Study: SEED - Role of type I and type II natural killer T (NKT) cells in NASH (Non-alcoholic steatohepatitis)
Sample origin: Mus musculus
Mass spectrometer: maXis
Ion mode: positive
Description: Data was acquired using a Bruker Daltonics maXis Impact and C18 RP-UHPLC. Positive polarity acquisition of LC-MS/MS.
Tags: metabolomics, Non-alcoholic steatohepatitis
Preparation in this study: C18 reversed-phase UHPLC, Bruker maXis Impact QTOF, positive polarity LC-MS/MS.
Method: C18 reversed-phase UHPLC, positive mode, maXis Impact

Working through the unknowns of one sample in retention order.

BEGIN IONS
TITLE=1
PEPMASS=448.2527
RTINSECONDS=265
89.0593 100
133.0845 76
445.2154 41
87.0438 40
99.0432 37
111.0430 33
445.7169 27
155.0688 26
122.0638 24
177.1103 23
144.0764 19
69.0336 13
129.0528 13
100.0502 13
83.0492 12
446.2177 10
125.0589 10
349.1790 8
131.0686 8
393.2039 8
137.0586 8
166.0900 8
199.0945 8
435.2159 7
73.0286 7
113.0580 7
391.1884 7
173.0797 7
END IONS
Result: By mass alone: 89.0593 C4H9O2+, 87.0438 C4H7O2+, 73.0286 C3H5O2+. Possible markers: 89.0593 (polyethylene glycol unit).

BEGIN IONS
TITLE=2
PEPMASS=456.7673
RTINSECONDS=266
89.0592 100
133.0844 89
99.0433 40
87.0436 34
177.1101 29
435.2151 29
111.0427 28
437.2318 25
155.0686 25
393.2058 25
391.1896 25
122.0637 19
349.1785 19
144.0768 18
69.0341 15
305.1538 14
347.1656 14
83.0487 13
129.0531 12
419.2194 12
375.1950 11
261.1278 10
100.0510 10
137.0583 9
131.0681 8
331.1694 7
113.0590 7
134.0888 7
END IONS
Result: By mass alone: 89.0592 C4H9O2+, 87.0436 C4H7O2+. Possible markers: 89.0592 (polyethylene glycol unit).

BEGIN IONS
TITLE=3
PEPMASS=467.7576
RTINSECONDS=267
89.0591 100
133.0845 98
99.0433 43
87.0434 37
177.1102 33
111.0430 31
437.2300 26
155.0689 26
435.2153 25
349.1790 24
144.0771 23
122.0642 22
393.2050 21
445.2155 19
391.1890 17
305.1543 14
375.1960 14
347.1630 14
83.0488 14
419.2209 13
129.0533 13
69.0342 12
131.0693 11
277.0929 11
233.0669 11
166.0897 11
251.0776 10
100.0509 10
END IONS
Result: By mass alone: 89.0591 C4H9O2+, 87.0434 C4H7O2+. Possible markers: 89.0591 (polyethylene glycol unit).

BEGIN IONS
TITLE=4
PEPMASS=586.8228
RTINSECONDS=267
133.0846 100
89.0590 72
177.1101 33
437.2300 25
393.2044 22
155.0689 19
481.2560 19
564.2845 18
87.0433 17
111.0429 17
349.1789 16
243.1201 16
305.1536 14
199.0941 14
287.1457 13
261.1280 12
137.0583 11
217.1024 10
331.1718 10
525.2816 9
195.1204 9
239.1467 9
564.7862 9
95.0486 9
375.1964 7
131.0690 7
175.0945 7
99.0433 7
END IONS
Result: By mass alone: 89.0590 C4H9O2+, 87.0433 C4H7O2+. Possible markers: 89.0590 (polyethylene glycol unit).

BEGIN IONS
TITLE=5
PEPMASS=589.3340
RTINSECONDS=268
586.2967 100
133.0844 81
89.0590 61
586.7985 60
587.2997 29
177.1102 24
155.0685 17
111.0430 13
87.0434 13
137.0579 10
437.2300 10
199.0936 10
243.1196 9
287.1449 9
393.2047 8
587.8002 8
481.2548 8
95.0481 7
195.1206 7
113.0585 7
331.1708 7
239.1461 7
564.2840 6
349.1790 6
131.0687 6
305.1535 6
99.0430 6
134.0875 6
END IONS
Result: By mass alone: 89.0590 C4H9O2+, 87.0434 C4H7O2+. Possible markers: 89.0590 (polyethylene glycol unit).

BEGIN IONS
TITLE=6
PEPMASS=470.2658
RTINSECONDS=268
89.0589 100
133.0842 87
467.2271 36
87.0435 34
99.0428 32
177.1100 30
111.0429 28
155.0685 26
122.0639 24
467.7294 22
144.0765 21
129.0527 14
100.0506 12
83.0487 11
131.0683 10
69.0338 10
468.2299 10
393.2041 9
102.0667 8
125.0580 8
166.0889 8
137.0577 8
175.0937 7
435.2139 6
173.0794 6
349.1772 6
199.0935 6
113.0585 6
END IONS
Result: By mass alone: 89.0589 C4H9O2+, 87.0435 C4H7O2+. Possible markers: 89.0589 (polyethylene glycol unit).

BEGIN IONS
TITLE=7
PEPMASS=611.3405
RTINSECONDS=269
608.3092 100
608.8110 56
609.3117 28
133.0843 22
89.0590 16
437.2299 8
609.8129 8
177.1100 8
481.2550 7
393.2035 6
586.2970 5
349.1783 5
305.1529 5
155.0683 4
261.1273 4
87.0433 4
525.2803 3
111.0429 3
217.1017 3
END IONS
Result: Best ion formula, uncertain: C33H47N4O7+. Another ion of the same compound would help confirm this. Much of the strong signal is not assigned to this ion.

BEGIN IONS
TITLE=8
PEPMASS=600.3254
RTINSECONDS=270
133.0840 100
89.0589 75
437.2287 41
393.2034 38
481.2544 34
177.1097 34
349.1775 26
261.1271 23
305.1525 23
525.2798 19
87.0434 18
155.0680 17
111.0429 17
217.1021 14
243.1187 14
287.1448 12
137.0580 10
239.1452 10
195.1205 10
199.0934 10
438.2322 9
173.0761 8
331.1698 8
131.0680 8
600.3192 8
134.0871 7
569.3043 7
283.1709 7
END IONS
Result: By mass alone: 89.0589 C4H9O2+, 87.0434 C4H7O2+. Possible markers: 89.0589 (polyethylene glycol unit).

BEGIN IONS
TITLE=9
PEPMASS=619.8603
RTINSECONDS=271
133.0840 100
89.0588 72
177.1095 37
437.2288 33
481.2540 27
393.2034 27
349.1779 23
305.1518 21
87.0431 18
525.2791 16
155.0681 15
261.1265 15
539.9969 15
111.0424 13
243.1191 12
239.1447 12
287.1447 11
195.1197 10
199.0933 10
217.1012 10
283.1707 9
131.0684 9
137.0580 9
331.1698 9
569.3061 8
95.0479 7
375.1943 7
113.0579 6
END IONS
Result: By mass alone: 89.0588 C4H9O2+, 87.0431 C4H7O2+. Possible markers: 89.0588 (polyethylene glycol unit).

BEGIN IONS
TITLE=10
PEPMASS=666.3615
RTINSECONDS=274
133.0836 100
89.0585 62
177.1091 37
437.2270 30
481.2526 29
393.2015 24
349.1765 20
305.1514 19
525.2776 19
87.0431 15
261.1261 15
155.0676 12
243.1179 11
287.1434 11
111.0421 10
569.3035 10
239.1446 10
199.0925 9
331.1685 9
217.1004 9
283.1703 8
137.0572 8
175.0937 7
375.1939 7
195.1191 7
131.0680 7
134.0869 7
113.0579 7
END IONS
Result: By mass alone: 89.0585 C4H9O2+, 87.0431 C4H7O2+. Possible markers: 89.0585 (polyethylene glycol unit).

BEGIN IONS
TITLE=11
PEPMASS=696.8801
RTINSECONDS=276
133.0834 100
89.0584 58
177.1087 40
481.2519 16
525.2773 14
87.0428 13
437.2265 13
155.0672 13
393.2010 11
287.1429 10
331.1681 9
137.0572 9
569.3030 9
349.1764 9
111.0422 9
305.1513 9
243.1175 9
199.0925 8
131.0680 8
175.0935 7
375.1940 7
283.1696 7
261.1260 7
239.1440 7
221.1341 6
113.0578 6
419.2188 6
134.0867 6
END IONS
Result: By mass alone: 89.0584 C4H9O2+, 87.0428 C4H7O2+. Possible markers: 89.0584 (polyethylene glycol unit).

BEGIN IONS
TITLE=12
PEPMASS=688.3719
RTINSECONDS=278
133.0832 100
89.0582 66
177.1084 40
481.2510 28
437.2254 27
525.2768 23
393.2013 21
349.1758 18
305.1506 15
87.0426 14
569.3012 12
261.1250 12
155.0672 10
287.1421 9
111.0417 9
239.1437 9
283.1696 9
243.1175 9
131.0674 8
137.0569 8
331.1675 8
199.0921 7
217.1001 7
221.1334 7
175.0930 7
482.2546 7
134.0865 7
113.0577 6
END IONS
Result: By mass alone: 89.0582 C4H9O2+, 87.0426 C4H7O2+. Possible markers: 89.0582 (polyethylene glycol unit).

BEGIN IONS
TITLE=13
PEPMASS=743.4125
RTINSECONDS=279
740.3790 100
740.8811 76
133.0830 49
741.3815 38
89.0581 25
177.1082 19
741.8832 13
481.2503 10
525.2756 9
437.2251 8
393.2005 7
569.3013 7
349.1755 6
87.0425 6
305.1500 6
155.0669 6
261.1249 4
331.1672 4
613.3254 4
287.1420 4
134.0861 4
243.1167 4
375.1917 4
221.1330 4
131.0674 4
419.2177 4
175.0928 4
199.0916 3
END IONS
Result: By mass alone: 89.0581 C4H9O2+, 87.0425 C4H7O2+. Possible markers: 89.0581 (polyethylene glycol unit).

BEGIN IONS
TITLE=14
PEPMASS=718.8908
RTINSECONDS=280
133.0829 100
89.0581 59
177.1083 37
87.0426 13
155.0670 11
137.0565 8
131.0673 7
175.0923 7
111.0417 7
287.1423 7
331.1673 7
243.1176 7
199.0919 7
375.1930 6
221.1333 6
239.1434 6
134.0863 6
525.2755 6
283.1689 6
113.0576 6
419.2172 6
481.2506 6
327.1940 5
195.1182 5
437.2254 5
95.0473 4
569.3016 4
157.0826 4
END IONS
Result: By mass alone: 89.0581 C4H9O2+, 87.0426 C4H7O2+. Possible markers: 89.0581 (polyethylene glycol unit).

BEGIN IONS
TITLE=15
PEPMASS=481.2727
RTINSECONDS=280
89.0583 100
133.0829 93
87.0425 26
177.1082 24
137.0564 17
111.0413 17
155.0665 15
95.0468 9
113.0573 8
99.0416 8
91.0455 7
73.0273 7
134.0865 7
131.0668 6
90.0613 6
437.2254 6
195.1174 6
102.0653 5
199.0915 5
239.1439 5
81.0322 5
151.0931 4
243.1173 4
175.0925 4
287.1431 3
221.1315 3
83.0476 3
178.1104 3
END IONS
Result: By mass alone: 89.0583 C4H9O2+, 87.0425 C4H7O2+, 73.0273 C3H5O2+. Possible markers: 89.0583 (polyethylene glycol unit).

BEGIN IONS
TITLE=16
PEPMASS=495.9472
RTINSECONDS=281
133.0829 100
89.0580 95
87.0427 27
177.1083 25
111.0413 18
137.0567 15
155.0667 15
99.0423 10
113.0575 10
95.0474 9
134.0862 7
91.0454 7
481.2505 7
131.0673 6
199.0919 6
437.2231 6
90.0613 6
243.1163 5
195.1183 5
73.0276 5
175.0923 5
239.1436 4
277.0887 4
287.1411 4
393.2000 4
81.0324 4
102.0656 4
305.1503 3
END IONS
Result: By mass alone: 89.0580 C4H9O2+, 87.0427 C4H7O2+, 73.0276 C3H5O2+. Possible markers: 89.0580 (polyethylene glycol unit).

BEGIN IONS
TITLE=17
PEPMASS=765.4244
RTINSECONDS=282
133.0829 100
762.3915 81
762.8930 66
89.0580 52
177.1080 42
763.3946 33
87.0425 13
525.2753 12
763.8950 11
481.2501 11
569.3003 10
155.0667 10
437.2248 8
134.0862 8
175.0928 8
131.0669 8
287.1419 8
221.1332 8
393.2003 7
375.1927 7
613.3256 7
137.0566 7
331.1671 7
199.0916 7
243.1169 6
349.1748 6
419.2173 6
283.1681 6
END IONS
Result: By mass alone: 89.0580 C4H9O2+, 87.0425 C4H7O2+. Possible markers: 89.0580 (polyethylene glycol unit).

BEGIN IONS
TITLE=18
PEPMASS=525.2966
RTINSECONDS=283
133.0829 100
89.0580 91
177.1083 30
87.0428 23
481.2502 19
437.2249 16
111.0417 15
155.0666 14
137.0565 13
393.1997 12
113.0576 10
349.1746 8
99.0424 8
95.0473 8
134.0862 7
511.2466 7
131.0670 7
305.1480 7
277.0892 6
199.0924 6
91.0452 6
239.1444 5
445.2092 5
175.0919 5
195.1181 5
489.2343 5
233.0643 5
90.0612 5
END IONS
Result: By mass alone: 89.0580 C4H9O2+, 87.0428 C4H7O2+. Possible markers: 89.0580 (polyethylene glycol unit).

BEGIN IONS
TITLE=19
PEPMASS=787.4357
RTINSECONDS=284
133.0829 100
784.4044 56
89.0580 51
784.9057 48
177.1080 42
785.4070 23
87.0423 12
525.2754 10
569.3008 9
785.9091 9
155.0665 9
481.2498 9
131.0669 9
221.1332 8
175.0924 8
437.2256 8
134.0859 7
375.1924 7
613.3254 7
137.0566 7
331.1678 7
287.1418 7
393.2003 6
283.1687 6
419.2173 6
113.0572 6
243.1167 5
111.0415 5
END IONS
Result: By mass alone: 89.0580 C4H9O2+, 87.0423 C4H7O2+. Possible markers: 89.0580 (polyethylene glycol unit).
